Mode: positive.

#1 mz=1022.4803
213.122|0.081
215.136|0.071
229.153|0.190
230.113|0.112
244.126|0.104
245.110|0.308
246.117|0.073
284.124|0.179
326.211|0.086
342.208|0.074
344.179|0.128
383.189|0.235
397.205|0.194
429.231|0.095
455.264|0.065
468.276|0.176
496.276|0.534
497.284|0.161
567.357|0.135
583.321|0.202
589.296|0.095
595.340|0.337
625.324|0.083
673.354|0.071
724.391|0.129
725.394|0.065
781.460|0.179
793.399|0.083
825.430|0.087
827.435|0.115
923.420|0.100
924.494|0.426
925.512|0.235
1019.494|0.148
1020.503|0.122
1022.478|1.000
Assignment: Mass differences fit H3PO4 to 924.494. Eluted at 401 s.

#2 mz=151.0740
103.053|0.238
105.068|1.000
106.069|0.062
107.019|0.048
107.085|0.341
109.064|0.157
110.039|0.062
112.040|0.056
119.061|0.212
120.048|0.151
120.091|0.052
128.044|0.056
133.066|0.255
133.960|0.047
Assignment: Mass differences fit CH2O2 to 105.068. Low-mass fragments fit 109.064 C7H9O+, 107.085 C8H11+, 105.068 C8H9+, 103.053 C8H7+. Eluted at 402 s.

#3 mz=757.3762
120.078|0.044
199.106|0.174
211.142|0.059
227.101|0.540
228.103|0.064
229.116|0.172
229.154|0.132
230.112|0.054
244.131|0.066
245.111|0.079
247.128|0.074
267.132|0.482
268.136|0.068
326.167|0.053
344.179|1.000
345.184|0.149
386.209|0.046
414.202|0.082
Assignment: Best ion formula, uncertain: C37H53N6O11+. (p = 0.78). Eluted at 405 s.
Fragment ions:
414.202 C27H28NO3+
344.179 C15H26N3O6+
326.167 C15H24N3O5+
244.131 C15H18NO2+
230.112 C9H16N3O4+
229.154 C11H21N2O3+
211.142 C11H19N2O2+
199.106 C9H15N2O3+

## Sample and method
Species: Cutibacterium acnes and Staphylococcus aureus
Mass spectrometer: maXis
Preparation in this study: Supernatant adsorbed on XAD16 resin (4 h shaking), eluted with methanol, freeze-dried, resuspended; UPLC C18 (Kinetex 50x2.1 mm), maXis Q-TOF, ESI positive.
Strain: KPA171202 and JE2
Medium: BHI liquid medium
Material: culture supernatant XAD16 extract
Method: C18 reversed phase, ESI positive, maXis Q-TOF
Treatment: coculture
Setting: anaerobic culture
Title: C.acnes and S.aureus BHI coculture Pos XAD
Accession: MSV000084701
